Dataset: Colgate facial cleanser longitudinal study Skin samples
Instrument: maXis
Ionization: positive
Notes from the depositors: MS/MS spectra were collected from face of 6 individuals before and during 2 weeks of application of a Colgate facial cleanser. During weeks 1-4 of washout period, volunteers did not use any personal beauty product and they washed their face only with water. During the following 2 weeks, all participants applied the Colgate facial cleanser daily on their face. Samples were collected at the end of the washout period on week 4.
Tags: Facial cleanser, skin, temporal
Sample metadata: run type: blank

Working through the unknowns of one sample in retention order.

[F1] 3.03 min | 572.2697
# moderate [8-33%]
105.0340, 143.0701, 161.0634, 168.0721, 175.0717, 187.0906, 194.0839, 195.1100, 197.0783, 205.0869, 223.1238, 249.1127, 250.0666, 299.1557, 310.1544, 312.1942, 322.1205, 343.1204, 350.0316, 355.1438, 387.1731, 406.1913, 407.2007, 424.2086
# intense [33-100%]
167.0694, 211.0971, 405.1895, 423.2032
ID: Best ion formula, uncertain: C27H42NO12+.
Fragment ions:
  405.1895: C22H29O7+
  343.1204: C12H23O11+
  312.1942: C20H26NO2+
  249.1127: C14H17O4+
  211.0971: C11H15O4+
  205.0869: C12H13O3+
  167.0694: C9H11O3+
  143.0701: C7H11O3+
  105.0340: C7H5O+

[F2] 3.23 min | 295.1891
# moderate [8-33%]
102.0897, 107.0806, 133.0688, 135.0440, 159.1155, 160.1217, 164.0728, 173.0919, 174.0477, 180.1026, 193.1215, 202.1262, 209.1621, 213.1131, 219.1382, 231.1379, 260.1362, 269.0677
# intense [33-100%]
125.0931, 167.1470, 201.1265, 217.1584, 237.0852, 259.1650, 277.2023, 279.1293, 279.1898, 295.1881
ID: Best ion formula, uncertain: C17H27O4+. A better scan would help confirm this. Some main peaks are unassigned, so the spectrum may be mixed.

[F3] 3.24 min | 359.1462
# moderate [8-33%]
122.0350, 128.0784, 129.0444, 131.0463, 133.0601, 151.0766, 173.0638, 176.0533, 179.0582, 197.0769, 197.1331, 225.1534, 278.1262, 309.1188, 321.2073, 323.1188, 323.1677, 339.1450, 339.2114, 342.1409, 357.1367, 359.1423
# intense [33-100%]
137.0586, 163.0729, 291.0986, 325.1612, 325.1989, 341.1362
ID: Best ion formula, uncertain: C18H24NaO6+.

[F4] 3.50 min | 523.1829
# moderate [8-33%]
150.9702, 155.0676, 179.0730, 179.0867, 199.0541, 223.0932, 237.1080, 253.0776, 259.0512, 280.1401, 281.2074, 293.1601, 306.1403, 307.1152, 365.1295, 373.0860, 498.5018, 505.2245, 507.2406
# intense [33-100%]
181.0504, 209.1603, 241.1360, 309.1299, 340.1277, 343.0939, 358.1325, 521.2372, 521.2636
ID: Best ion formula, uncertain: C25H31O12+. A better scan would help confirm this. Some main peaks are unassigned, so the spectrum may be mixed.

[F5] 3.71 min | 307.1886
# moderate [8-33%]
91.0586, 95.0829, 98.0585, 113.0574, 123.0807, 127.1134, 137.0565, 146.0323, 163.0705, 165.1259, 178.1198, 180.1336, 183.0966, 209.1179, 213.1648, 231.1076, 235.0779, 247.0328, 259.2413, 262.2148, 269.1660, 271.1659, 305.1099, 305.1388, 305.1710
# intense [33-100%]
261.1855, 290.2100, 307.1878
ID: Best ion formula, uncertain: C18H27O4+. A better scan would help confirm this. Some main peaks are unassigned, so the spectrum may be mixed.

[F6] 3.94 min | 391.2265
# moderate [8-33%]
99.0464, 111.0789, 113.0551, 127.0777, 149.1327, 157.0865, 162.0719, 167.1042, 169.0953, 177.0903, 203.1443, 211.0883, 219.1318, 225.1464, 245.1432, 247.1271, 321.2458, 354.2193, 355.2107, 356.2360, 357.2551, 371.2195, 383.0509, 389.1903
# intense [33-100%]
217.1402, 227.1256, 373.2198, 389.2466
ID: Losses from the precursor: HF to 371.2195. Fragments with one fitting formula: 149.1327 C11H17+. No formula scored well. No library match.

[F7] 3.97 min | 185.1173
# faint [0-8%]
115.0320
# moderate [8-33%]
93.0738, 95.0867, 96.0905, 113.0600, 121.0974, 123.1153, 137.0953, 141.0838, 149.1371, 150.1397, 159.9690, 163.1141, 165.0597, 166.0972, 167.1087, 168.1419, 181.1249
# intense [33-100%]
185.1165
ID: Likely formula C10H16O3 ([M+H]+, ion C10H17O3+).

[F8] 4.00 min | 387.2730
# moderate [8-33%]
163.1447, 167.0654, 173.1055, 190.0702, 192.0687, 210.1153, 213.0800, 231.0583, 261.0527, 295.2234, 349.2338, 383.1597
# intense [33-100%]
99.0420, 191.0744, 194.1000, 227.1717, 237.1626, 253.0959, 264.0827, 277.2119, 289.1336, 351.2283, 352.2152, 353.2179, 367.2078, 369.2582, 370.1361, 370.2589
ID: Best ion formula, uncertain: C21H39O6+. This ion alone may not settle the call. Some main peaks are unassigned, so the spectrum may be mixed.
